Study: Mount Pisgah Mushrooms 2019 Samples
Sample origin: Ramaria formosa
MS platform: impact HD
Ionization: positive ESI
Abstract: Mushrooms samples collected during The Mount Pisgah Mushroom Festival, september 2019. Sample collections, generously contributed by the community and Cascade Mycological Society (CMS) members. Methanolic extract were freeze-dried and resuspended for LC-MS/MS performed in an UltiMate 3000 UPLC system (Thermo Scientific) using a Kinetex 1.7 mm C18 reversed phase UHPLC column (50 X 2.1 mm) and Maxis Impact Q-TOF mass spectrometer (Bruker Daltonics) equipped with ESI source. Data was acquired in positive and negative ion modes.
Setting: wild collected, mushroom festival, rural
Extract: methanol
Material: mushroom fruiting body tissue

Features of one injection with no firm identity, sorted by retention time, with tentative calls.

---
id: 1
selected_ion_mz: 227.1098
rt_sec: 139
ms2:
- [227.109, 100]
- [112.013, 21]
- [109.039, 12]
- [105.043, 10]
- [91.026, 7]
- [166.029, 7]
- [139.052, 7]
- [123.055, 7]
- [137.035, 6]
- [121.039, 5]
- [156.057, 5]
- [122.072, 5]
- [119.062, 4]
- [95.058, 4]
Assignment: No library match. No formula scored well.

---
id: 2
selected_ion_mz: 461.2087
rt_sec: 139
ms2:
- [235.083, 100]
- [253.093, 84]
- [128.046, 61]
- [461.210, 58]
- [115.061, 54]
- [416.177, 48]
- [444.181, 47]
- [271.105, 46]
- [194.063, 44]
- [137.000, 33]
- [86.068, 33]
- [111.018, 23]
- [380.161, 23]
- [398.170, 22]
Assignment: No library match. No formula scored well. Losses from the precursor: NH3 to 444.181.

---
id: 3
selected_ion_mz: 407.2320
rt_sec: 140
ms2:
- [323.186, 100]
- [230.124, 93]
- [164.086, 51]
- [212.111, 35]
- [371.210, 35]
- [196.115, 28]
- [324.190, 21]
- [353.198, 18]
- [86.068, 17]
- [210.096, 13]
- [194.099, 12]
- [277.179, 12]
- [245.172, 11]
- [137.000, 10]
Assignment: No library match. No formula scored well. Losses from the precursor: 2 H2O to 371.210, 3 H2O to 353.198.

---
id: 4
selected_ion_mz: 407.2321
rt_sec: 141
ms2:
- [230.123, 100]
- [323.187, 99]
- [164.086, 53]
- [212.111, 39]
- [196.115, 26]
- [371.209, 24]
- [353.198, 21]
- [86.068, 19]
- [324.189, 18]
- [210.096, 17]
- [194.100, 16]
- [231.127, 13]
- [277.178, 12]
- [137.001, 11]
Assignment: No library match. No formula scored well. Losses from the precursor: 2 H2O to 371.209, 3 H2O to 353.198.

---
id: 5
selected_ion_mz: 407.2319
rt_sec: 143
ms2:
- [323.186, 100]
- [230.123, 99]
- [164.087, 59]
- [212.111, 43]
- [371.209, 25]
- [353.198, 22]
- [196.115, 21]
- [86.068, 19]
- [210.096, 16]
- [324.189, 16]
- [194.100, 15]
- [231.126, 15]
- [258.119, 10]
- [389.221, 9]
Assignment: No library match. No formula scored well. Losses from the precursor: 2 H2O to 371.209, 3 H2O to 353.198.

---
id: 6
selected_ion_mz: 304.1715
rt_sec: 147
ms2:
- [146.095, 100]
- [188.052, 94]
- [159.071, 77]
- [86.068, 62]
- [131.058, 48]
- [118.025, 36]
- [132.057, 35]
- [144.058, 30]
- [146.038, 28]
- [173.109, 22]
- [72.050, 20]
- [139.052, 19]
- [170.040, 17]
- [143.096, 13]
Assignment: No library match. No formula scored well.

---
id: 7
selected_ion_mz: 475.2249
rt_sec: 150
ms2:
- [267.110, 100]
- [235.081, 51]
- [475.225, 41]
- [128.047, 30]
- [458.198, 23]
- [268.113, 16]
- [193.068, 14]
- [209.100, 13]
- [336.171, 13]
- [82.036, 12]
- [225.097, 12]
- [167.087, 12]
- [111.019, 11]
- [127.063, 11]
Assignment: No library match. Ranked ion formulas (unconfirmed): C23H36N2NaO5S+ 0.22. Losses from the precursor: NH3 to 458.198. By mass alone: 111.019 C4H3N2O2+.

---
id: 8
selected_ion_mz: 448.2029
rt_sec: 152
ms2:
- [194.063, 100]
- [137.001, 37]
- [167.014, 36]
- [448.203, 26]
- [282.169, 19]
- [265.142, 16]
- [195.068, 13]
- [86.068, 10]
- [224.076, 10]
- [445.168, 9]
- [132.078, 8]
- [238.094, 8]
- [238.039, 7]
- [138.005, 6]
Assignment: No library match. No formula scored well.

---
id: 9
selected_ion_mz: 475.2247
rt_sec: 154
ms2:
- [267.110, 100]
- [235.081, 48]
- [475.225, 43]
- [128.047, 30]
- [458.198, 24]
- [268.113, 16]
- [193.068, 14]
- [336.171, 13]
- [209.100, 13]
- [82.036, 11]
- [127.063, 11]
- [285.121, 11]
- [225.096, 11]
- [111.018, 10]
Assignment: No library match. Ranked ion formulas (unconfirmed): C23H36N2NaO5S+ 0.22. Losses from the precursor: NH3 to 458.198. By mass alone: 111.018 C4H3N2O2+.

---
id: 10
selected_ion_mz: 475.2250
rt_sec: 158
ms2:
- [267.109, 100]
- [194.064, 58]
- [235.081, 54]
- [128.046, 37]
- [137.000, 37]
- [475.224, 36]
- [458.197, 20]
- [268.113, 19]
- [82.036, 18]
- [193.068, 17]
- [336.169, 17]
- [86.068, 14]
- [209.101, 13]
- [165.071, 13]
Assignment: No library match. No formula scored well. Losses from the precursor: NH3 to 458.197.

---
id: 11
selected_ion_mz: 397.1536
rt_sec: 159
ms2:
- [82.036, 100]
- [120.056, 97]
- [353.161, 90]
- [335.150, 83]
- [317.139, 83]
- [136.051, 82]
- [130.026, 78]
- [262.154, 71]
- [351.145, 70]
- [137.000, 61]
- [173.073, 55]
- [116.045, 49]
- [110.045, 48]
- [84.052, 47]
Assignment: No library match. No formula scored well. Losses from the precursor: CO2 to 353.161.

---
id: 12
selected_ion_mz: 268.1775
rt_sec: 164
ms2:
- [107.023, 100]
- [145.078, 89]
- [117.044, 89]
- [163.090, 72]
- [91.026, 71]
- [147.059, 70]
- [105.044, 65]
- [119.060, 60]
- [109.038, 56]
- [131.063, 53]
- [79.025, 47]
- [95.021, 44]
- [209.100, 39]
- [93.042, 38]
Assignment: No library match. No formula scored well. By mass alone: 119.060 C7H7N2+, 117.044 C7H5N2+, 105.044 C6H5N2+.

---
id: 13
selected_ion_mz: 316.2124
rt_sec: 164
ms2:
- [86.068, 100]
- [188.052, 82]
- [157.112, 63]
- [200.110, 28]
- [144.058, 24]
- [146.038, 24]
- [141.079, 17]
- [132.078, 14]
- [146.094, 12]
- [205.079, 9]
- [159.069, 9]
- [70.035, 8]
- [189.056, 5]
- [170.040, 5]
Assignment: Best ion formula, uncertain: C16H30NO5+. A better scan would help confirm this. Some main peaks are unassigned, so the spectrum may be mixed.

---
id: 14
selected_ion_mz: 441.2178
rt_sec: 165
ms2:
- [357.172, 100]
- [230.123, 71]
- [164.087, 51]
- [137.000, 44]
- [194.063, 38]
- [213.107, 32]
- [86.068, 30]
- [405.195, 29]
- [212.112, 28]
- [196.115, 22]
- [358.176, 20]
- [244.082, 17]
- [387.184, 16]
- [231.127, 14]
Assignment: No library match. No formula scored well. Losses from the precursor: 2 H2O to 405.195, 3 H2O to 387.184.

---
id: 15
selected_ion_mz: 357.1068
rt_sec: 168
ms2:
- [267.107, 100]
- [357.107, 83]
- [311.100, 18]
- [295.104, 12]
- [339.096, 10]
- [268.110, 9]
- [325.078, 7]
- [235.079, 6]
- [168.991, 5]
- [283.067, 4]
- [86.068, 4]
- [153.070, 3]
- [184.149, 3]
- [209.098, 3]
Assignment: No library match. Ranked ion formulas (unconfirmed): C16H16F3N2O4+ 0.48. Losses from the precursor: CH2O2 to 311.100.

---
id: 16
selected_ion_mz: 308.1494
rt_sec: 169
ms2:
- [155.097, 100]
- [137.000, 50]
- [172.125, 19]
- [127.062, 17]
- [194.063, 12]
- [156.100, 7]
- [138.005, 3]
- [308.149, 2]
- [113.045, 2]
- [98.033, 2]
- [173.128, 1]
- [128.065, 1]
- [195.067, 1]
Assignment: Best ion formula, uncertain: C16H22NO5+. This ion alone may not settle the call. Some main peaks are unassigned, so the spectrum may be mixed.

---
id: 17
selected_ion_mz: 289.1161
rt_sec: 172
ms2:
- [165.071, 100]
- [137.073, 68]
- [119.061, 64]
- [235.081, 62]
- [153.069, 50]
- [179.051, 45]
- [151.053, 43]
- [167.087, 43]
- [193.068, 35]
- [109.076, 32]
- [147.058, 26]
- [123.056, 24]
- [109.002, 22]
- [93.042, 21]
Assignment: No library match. No formula scored well. By mass alone: 119.061 C7H7N2+, 109.076 C6H9N2+.

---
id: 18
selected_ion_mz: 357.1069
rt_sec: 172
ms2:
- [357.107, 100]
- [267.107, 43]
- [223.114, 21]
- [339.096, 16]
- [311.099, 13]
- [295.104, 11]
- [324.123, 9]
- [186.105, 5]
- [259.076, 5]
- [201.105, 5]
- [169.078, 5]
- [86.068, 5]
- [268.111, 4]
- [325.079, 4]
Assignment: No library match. No formula scored well. Losses from the precursor: H2O to 339.096.

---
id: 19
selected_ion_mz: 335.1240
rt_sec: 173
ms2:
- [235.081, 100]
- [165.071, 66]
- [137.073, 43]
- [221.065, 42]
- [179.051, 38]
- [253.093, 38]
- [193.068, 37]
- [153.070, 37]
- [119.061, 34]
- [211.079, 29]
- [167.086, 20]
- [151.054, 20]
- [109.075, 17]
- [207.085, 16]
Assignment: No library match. No formula scored well. By mass alone: 167.086 C13H11+, 165.071 C13H9+, 119.061 C7H7N2+, 109.075 C6H9N2+.

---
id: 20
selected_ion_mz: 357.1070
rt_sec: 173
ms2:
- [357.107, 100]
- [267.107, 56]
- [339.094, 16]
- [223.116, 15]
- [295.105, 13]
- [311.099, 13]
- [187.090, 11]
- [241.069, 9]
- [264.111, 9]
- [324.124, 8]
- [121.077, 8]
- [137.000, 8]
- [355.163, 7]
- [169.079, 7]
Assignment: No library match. Ranked ion formulas (unconfirmed): C16H16F3N2O4+ 0.28.

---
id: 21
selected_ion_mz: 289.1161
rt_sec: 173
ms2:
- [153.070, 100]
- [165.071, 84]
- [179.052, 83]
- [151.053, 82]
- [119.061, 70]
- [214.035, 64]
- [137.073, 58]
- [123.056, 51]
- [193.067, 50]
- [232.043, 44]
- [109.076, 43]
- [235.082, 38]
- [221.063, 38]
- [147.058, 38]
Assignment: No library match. No formula scored well. By mass alone: 119.061 C7H7N2+, 109.076 C6H9N2+.

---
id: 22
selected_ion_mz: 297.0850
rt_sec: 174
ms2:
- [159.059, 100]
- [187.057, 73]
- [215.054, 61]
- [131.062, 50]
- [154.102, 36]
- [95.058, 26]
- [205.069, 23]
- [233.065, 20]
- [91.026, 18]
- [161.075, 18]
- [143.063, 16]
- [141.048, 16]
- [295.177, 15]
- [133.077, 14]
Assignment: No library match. No formula scored well.

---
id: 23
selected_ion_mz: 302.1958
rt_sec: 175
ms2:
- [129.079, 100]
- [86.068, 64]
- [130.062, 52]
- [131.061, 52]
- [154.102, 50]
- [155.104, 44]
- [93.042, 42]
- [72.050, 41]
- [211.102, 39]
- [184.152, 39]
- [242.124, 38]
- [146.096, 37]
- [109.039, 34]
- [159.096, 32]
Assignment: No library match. No formula scored well. By mass alone: 109.039 C5H5N2O+.

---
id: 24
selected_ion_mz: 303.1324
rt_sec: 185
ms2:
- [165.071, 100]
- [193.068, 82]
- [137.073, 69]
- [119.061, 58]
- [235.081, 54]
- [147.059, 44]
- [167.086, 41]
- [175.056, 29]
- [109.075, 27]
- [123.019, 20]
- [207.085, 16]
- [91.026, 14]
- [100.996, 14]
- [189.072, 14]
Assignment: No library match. No formula scored well. By mass alone: 119.061 C7H7N2+, 109.075 C6H9N2+.

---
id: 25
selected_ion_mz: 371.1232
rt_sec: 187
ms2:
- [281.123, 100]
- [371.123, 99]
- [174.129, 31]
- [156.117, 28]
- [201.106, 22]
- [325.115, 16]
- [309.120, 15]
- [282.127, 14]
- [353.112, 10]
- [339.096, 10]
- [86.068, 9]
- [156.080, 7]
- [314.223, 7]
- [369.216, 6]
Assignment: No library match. Ranked ion formulas (unconfirmed): C20H20FN2O2S+ 0.76. Top candidate: [M+H]+ of C20H19FN2O2S. Under C20H20FN2O2S+: peaks explained: 353.112 C20H18FN2OS+, 339.096 C19H16FN2OS+, 325.115 C19H18FN2S+, 156.080 C11H10N+.

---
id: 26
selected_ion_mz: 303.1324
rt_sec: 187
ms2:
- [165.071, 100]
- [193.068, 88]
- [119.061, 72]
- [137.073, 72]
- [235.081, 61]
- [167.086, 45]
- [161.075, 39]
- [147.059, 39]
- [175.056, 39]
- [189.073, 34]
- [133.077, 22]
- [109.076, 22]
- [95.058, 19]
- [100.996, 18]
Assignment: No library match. No formula scored well. By mass alone: 119.061 C7H7N2+, 109.076 C6H9N2+.

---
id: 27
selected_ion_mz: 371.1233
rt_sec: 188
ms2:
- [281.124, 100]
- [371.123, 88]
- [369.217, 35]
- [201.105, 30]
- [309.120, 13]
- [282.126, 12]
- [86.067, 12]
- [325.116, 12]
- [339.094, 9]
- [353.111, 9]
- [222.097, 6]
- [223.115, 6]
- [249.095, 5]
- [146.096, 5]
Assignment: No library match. No formula scored well. Losses from the precursor: CH2O2 to 325.116. By mass alone: 146.096 C10H12N+.

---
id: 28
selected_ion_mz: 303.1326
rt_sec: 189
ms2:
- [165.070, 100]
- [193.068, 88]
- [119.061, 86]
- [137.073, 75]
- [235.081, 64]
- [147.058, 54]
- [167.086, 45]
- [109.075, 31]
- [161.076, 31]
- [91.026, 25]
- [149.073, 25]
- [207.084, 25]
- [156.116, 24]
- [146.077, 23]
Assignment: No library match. No formula scored well. By mass alone: 119.061 C7H7N2+, 109.075 C6H9N2+.

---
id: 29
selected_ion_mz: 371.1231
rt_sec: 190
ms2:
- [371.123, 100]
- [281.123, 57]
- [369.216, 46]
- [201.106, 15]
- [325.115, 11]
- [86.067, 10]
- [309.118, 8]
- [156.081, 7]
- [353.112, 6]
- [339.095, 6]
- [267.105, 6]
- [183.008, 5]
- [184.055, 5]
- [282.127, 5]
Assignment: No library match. No formula scored well. Losses from the precursor: H2O to 353.112, CH4O to 339.095. By mass alone: 156.081 C11H10N+.
